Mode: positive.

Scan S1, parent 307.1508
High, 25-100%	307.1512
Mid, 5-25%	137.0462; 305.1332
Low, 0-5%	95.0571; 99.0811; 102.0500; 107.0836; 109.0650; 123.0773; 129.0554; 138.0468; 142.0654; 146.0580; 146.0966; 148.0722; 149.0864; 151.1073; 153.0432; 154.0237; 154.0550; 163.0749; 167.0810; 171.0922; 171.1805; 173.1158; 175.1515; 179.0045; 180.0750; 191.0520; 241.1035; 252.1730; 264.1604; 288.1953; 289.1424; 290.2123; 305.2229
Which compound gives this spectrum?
Tentative composition C15H24NaO5+. A better scan would help confirm this. Retention 3.0 min.

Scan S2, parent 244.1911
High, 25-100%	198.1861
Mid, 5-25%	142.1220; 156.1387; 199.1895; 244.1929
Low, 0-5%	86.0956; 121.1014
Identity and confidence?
The ion is C13H26NO3+. A better scan would help confirm this. Retention 3.0 min.

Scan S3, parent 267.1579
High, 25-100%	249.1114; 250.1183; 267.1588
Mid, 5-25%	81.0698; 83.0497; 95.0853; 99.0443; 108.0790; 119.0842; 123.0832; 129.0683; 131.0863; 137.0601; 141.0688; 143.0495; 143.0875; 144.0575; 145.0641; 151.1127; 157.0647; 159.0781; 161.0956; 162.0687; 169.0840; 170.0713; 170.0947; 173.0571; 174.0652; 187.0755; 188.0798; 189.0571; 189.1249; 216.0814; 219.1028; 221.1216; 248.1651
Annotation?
Tentative composition C15H23O4+. A better scan would help confirm this. Retention 2.9 min.

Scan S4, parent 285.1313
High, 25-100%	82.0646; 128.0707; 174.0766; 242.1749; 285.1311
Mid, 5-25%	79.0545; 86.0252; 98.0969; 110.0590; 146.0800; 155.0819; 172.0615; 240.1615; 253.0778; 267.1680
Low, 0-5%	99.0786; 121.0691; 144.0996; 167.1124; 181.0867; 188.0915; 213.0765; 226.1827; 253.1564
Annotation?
The ion is C12H22NaO6+. Another ion of the same compound would help confirm this. Some main peaks are unassigned, so the spectrum may be mixed. Retention 2.9 min.

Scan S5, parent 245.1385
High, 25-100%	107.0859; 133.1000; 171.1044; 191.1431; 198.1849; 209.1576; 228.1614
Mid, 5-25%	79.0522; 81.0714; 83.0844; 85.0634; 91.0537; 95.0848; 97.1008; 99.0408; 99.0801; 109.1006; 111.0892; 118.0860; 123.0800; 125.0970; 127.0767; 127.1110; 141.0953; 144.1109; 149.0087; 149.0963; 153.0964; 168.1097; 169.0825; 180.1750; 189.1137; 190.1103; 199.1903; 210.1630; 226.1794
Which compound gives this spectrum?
Tentative composition C12H21O5+. Some main peaks are unassigned, so the spectrum may be mixed. Retention 2.9 min.

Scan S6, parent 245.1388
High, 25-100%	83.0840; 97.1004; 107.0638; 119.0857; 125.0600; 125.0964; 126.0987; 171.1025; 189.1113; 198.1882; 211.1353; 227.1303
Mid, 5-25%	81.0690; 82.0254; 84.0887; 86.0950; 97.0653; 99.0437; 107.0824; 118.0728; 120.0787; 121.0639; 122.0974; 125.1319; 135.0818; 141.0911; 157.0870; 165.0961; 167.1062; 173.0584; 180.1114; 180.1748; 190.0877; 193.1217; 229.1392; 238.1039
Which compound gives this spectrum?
Fragments with one fitting formula: 141.0911 C8H13O2+, 125.1319 C9H17+, 125.0964 C8H13O+, 125.0600 C7H9O2+, 97.1004 C7H13+, 97.0653 C6H9O+, 81.0690 C6H9+. No confident formula. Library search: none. Retention 2.9 min.

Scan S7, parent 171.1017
High, 25-100%	83.0850 [C6H11+]; 97.1016 [C7H13+]; 125.0967 [C8H13O+]; 153.0890; 155.1076
Mid, 5-25%	81.0705 [C6H9+]; 82.0313; 85.0285 [C4H5O2+]; 85.0600; 87.0439 [C4H7O2+]; 95.0841; 98.1015; 105.0352; 107.0863 [C8H11+]; 109.0992; 111.0798 [C7H11O+]; 125.0661; 129.0257; 135.0779; 137.0913; 156.1098; 157.0706; 159.0687; 169.0307
Low, 0-5%	83.0459; 93.0692 [C7H9+]; 99.0428 [C5H7O2+]; 111.0582; 119.0010; 124.1149; 127.0752 [C7H11O2+]; 143.0671; 143.1085; 153.0011; 154.0977; 158.9869
Best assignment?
The ion is C9H15O3+. A better scan would help confirm this. Retention 3.0 min.

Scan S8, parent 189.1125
High, 25-100%	83.0846 [C6H11+]; 97.1011 [C7H13+]; 125.0963 [C8H13O+]; 171.1027; 189.1123 [precursor]
Mid, 5-25%	81.0702 [C6H9+]; 107.0835; 126.0997; 143.1059 [C8H15O2+]; 153.0886; 172.1058
Low, 0-5%	113.0595 [C6H9O2+]; 132.1018; 165.0666; 168.0737
Annotation?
[M+H]+ of C9H16O4; best candidate, uncertain: Azelaic acid, O=C(O)CCCCCCCC(=O)O. Class: Fatty Acyls. A better scan would help confirm this. Retention 3.0 min.
Chance of each structure for C9H16O4 [M+H]+: Azelaic acid, O=C(O)CCCCCCCC(=O)O: 64%; none of these: 36%

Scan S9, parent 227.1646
High, 25-100%	99.0437 [C5H7O2+]; 109.1005 [C8H13+]; 123.0802 [C8H11O+]; 127.1120 [C8H15O+]; 151.1120 [C10H15O+]; 191.1434 [C13H19O+]; 209.1546; 227.1657 [precursor]
Mid, 5-25%	85.0628; 93.0699 [C7H9+]; 95.0494 [C6H7O+]; 95.0843 [C7H11+]; 99.0788; 105.0676; 107.0850 [C8H11+]; 109.0646 [C7H9O+]; 110.1025; 111.0783; 119.0896; 121.1013 [C9H13+]; 124.0836; 125.0963 [C8H13O+]; 127.0766; 128.1188; 131.0861 [C10H11+]; 133.0994; 137.0953 [C9H13O+]; 139.1145; 149.0613; 149.1323 [C11H17+]; 152.1154; 167.1446; 169.1223 [C10H17O2+]; 173.1301; 209.1204; 210.1603
What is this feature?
C13H23O3+; most likely C13H22O3 as [M+H]+. No structure assigned. Retention 3.0 min.
Chance of each structure for C13H22O3 [M+H]+: 6,6-dimethyl-2,5,10-undecanetrione, CC(=O)CCCC(C)(C)C(=O)CCC(C)=O: 19%; none of these: 81%

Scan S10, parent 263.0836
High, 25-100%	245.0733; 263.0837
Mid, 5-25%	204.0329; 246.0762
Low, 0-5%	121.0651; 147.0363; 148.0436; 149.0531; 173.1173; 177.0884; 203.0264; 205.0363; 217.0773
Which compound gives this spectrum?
Tentative composition C13H12FN2O3+. A better scan would help confirm this. Retention 3.0 min.

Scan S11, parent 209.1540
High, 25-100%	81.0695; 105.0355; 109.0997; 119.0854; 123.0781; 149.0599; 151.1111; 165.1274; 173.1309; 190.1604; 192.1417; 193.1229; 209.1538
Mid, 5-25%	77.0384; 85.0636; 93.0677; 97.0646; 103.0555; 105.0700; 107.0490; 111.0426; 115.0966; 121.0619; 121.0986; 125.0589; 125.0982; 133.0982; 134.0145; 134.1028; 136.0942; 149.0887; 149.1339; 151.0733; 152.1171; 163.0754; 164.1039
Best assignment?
The ion is C13H21O2+. Retention 2.9 min.

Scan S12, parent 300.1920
High, 25-100%	158.0927 [C6H12N3O2+]; 267.1709; 282.1812 [C14H24N3O3+]; 300.1921 [precursor]
Mid, 5-25%	95.0843 [C7H11+]; 99.0448 [C5H7O2+]; 112.0866 [C5H10N3+]; 132.0276; 141.0658 [C6H9N2O2+]; 142.1245; 167.1059 [C10H15O2+]; 188.0952; 209.1165 [C12H17O3+]; 254.1886; 268.1711
Low, 0-5%	81.0704 [C6H9+]; 95.0600 [C5H7N2+]; 96.0475; 99.0189 [C3H3N2O2+]; 109.0993; 113.0695; 113.0935; 114.1254; 116.0696 [C5H10NO2+]; 123.0797 [C8H11O+]; 123.1180; 125.0591 [C7H9O2+]; 131.0853 [C10H11+]; 166.1613; 194.1494 [C7H20N3O3+]; 236.1800; 245.0709; 249.1522; 263.0807; 280.1943; 283.1808
Annotation?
Tentative composition C14H26N3O4+. Retention 3.0 min.

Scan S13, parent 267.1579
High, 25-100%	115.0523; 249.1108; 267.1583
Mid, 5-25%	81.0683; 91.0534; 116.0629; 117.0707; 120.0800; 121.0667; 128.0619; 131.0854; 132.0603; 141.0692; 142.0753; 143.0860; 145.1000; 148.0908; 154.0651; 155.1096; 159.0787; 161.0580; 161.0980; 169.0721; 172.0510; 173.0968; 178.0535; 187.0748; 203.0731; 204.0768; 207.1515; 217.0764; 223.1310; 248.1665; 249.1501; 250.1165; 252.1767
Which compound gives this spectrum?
Fragments with one fitting formula: 145.1000 C11H13+, 131.0854 C10H11+, 120.0800 C8H10N+, 91.0534 C7H7+. No confident formula. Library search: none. Retention 2.8 min.

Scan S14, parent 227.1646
High, 25-100%	99.0794 [C6H11O+]; 109.1007 [C8H13+]; 123.0800 [C8H11O+]; 127.1109 [C8H15O+]; 151.1121 [C10H15O+]; 169.1243; 209.1546
Mid, 5-25%	81.0691 [C6H9+]; 83.0484 [C5H7O+]; 85.0636 [C5H9O+]; 91.0523; 93.0697 [C7H9+]; 95.0842; 97.0650 [C6H9O+]; 99.0415; 105.0338 [C7H5O+]; 107.0850 [C8H11+]; 110.1045; 119.0828; 121.1006 [C9H13+]; 123.1166 [C9H15+]; 125.0972; 127.0723; 133.1003 [C10H13+]; 135.0835; 137.0935; 139.1114 [C9H15O+]; 141.0906 [C8H13O2+]; 149.1350; 152.1120; 167.1429 [C11H19O+]; 173.1310 [C13H17+]; 189.1132; 191.1436 [C13H19O+]; 210.1572; 227.1615 [precursor]
Which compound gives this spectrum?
C13H23O3+; most likely C13H22O3 as [M+H]+. No structure assigned. Retention 2.9 min.
Chance of each structure for C13H22O3 [M+H]+: 6,6-dimethyl-2,5,10-undecanetrione, CC(=O)CCCC(C)(C)C(=O)CCC(C)=O: 19%; none of these: 81%

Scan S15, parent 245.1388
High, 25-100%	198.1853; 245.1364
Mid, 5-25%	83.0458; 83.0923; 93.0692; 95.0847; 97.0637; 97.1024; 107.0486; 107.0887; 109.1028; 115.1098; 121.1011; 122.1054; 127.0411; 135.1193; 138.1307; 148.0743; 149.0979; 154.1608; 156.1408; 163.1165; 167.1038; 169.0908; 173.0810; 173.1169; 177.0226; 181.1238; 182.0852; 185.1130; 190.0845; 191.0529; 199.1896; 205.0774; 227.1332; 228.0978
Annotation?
The ion is C12H21O5+. A better scan would help confirm this. Retention 3.0 min.

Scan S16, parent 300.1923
High, 25-100%	267.1676; 282.1818 [C14H24N3O3+]; 300.1930 [precursor]
Mid, 5-25%	132.0289 [C4H6NO4+]; 142.1207; 158.0926 [C6H12N3O2+]; 188.0939 [C11H12N2O+•]; 209.1176 [C12H17O3+]; 283.1891 [C14H25N3O3+•]
Low, 0-5%	86.0227 [C3H4NO2+]; 95.0605 [C5H7N2+]; 95.0885; 101.0594 [C5H9O2+]; 109.1020; 112.0861 [C5H10N3+]; 114.1278 [C7H16N+]; 119.0852 [C9H11+]; 125.0586 [C7H9O2+]; 137.0678; 141.0665 [C6H9N2O2+]; 155.1097; 166.1567; 183.0999; 191.1032 [C7H15N2O4+]; 194.1559; 208.1811 [C12H22N3+]; 212.1716; 221.0687; 226.1108; 236.1801; 245.1605; 249.1534; 254.1884; 256.1930; 268.1682; 283.1574
Annotation?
Tentative composition C14H26N3O4+. Retention 3.0 min.

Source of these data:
Organism: Homo sapiens
Instrument: maXis
Study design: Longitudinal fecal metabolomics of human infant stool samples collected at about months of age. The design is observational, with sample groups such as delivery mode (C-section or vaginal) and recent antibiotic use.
Treatment: antibiotic use within <1 week
Material: stool
Extract: 90% EtOH
Clinical group: vaginal birth
Title: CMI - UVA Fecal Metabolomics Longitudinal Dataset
